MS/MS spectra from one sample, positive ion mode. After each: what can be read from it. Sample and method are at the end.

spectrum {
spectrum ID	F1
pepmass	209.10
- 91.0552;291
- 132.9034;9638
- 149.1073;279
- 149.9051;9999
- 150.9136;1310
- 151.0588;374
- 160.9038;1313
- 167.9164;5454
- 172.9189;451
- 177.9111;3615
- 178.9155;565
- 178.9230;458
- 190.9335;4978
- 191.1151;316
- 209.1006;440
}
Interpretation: Likely inorganic or metal-containing ion. RT = 6.5 min

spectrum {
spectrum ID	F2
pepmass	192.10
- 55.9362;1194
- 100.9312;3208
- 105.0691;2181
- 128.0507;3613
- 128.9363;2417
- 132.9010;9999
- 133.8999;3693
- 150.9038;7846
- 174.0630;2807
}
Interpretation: Likely inorganic or metal-containing ion. This scan alone may not settle the call. RT = 6.4 min

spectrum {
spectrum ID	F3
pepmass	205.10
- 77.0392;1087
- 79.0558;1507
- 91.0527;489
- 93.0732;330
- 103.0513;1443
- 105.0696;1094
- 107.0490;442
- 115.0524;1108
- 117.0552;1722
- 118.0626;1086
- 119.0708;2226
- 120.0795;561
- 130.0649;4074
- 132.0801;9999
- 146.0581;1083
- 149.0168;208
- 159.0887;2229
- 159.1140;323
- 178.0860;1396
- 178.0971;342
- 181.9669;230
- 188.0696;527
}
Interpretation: By mass alone: 105.0696 C8H9+. The spectrum may be mixed. RT = 6.5 min

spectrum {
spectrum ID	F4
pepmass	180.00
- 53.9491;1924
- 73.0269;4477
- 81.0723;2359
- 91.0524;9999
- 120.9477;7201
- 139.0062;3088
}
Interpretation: Likely inorganic or metal-containing ion. This scan alone may not settle the call. RT = 6.4 min

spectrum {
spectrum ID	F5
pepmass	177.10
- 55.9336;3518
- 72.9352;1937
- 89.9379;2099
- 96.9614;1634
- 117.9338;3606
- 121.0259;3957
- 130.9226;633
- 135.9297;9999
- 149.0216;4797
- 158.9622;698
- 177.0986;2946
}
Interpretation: Likely inorganic or metal-containing ion. This scan alone may not settle the call. RT = 6.5 min

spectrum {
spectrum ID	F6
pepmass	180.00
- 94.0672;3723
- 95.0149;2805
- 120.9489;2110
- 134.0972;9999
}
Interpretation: Likely inorganic or metal-containing ion. This scan alone may not settle the call. RT = 6.5 min

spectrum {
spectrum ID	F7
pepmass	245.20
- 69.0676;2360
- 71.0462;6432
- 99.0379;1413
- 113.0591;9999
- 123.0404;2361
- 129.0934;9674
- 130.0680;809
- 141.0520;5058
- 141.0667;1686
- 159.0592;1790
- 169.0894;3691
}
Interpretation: Likely inorganic or metal-containing ion. This scan alone may not settle the call. RT = 6.5 min

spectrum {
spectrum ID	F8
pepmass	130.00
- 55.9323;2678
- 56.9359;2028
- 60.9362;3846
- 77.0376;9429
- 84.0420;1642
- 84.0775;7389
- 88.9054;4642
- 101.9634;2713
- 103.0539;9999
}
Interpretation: Likely inorganic or metal-containing ion. This scan alone may not settle the call. RT = 6.5 min

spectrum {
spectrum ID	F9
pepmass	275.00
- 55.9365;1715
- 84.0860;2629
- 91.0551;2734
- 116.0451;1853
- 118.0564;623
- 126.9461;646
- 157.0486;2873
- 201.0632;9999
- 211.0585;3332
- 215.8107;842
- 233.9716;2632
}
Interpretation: Likely inorganic or metal-containing ion. This scan alone may not settle the call. RT = 6.4 min

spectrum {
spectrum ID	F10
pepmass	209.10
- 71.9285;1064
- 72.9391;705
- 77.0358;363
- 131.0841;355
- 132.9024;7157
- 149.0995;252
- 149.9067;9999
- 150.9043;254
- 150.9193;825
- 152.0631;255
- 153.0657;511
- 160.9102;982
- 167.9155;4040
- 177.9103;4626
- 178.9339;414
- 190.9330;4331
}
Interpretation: Likely inorganic or metal-containing ion. RT = 6.4 min

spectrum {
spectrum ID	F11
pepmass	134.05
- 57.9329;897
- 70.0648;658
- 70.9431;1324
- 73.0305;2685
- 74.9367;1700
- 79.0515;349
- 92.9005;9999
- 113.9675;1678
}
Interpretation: Likely inorganic or metal-containing ion. RT = 6.4 min

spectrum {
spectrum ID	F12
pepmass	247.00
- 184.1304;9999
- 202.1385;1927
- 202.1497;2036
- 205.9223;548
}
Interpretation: Likely inorganic or metal-containing ion. This scan alone may not settle the call. RT = 6.4 min

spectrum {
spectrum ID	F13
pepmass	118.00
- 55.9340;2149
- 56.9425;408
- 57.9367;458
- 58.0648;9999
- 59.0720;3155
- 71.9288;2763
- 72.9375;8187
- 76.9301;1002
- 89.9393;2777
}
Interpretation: Likely inorganic or metal-containing ion. RT = 6.5 min

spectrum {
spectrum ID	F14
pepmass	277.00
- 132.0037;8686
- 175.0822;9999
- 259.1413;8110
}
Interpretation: Likely inorganic or metal-containing ion. This scan alone may not settle the call. RT = 6.5 min

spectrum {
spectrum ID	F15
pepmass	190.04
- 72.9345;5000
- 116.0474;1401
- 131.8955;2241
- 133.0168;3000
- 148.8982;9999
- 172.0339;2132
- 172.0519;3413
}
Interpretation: Likely inorganic or metal-containing ion. This scan alone may not settle the call. RT = 6.4 min

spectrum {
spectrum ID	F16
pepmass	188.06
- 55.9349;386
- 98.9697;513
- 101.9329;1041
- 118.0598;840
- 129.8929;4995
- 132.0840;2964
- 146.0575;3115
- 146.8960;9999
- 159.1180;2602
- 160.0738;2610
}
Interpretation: Likely inorganic or metal-containing ion. This scan alone may not settle the call. RT = 6.4 min

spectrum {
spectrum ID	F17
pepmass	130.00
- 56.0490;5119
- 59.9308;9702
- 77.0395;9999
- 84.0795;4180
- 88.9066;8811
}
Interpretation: Likely inorganic or metal-containing ion. This scan alone may not settle the call. RT = 6.4 min

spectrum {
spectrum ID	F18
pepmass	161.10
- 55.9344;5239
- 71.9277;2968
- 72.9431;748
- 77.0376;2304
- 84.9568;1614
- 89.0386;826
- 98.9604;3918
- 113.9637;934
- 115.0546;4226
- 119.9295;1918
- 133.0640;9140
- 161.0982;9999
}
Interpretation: Likely inorganic or metal-containing ion. This scan alone may not settle the call. RT = 6.5 min

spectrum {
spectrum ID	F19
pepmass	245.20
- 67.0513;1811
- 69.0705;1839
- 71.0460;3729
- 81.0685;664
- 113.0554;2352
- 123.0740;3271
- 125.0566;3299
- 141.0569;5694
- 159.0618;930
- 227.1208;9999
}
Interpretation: Likely inorganic or metal-containing ion. This scan alone may not settle the call. RT = 6.4 min

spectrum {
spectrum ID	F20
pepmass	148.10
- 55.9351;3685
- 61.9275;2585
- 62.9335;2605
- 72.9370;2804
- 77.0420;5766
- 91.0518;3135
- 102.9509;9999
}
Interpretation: Likely inorganic or metal-containing ion. This scan alone may not settle the call. RT = 6.4 min

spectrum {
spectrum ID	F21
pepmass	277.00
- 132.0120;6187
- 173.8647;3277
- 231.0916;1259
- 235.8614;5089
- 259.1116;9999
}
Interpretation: Likely inorganic or metal-containing ion. This scan alone may not settle the call. RT = 6.4 min

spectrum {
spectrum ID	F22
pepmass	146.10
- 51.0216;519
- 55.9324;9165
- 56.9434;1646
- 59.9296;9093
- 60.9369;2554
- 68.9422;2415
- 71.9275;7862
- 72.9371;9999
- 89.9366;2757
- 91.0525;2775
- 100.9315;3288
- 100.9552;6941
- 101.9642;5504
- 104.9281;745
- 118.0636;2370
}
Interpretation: Likely inorganic or metal-containing ion. RT = 6.5 min

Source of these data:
Species: Mus musculus
Mass spectrometer: ABI Sciex 5600 TripleTOF
Study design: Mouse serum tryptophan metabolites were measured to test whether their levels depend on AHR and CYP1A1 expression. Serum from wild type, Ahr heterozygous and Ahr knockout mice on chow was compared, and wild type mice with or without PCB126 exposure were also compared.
This injection: material: serum; treatment: none (chow diet); genotype: wild type
Data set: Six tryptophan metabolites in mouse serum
